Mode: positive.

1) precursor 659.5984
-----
59.049(157) C3H7O+
95.086(265) C7H11+
97.102(156) C7H13+
106.065(130)
108.961(149)
113.116(167)
281.247(136) C18H33O2+
551.062(168)
659.601(999) C43H79O4+ (precursor)
-----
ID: Likely formula C43H80O5 ([M+H-H2O]+, ion C43H79O4+).

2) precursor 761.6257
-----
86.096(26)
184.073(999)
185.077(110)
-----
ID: Probably PC O-35:1, C43H86NO7P, as [M+H]+. The selected precursor is its M+1 isotope peak.

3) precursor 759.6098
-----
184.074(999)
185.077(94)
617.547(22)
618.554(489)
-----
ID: Best ion formula, uncertain: C43H85NO7P+.

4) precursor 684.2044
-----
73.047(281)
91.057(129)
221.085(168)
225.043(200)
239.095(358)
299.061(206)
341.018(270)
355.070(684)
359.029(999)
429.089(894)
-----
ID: Reads as siloxane background ion.

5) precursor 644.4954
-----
71.026(129)
86.071(150)
87.044(161) C4H7O2+
89.060(999) C4H9O2+
133.065(136) C9H9O+
133.086(887) C6H13O3+
177.111(303)
322.349(181)
484.073(190)
-----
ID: Likely formula C32H66O11 ([M+NH4]+, ion C32H70NO11+). Likely class: Organooxygen compounds.
Possible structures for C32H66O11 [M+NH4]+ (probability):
CCCCCCCCCCCCOCCOCCOCCOCCOCCOCCOCCOCCOCCOCCO 0.37
CC(C)CC(C)CC(CC(C)C)OCCOCCOCCOCCOCCOCCOCCOCCOCCOCCO 0.06
CCCCCCCCCCC(C)OCCOCCOCCOCCOCCOCCOCCOCCOCCOCCO (in silico) 0.04
other 0.53

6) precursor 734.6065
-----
86.096(21)
184.074(999) C5H15NO4P+
734.610(22) C41H85NO7P+ (precursor)
-----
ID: Tentatively the lipid PC O-33:0 (C41H84NO7P, [M+H]+).

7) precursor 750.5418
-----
88.112(999) C5H14N+
95.086(24)
120.966(190)
164.008(363) C2H8NNaO4P+
184.073(42)
441.237(70) C21H39NaO6P+
587.538(74)
609.526(114)
707.499(362) C39H73NaO7P+ loss of C2H5N
750.542(196) C41H78NNaO7P+ (precursor)
-----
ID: Probably PE O-36:3, C41H78NO7P, as [M+Na]+.

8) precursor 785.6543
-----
86.096(25)
184.073(999) C5H15NO4P+
-----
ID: Probably SM 40:2;O2, C45H89N2O6P, as [M+H]+.

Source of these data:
Organism: Homo sapiens
Mass spectrometer: Thermo Q Exactive Orbitrap
Study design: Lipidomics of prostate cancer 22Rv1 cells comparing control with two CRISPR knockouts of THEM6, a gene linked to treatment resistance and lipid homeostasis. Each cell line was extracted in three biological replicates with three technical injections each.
Extract: butanol-methanol 1:1
Material: prostate cancer cells
Genotype: wild type control
Strain: 22Rv1
Run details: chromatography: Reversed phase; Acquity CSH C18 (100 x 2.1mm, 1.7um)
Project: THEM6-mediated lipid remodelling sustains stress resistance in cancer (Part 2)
